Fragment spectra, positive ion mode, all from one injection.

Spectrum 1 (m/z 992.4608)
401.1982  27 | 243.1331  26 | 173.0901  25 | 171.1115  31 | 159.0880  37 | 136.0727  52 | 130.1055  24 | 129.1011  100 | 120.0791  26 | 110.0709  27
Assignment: Unassigned. tR 397 s.

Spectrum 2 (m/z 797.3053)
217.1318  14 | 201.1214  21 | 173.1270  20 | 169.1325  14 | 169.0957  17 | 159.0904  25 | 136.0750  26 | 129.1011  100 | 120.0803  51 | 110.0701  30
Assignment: Unknown. tR 400 s.

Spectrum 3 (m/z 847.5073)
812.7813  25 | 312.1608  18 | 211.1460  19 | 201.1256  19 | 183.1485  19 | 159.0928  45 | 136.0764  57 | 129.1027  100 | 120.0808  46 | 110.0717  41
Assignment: Not annotated. tR 400 s.

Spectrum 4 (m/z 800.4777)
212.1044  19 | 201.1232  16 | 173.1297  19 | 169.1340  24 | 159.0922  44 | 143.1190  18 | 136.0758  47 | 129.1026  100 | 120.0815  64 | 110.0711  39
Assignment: Low-mass fragments fit 169.1340 C9H17N2O+. tR 401 s.

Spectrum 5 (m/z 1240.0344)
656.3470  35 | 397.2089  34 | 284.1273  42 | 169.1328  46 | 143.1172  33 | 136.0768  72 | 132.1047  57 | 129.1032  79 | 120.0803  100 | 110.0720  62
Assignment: Not annotated. tR 401 s.

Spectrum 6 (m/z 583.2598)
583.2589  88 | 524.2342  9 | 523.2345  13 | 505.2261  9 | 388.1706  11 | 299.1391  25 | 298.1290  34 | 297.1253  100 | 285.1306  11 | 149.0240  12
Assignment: Mass differences fit C2H4O2 to 523.2345. tR 406 s.

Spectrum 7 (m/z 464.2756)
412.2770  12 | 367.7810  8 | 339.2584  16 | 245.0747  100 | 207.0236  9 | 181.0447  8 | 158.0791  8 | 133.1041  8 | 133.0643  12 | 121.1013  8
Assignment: Low-mass fragments fit 121.1013 C9H13+. tR 409 s.

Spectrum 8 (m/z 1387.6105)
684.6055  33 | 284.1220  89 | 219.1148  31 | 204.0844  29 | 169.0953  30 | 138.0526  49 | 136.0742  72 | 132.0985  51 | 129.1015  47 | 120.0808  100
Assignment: No annotation. tR 412 s.

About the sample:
Sample origin: Homo sapiens
Instrument: maXis
Run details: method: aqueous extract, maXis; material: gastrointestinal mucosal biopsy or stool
Data set: Human dataset
MassIVE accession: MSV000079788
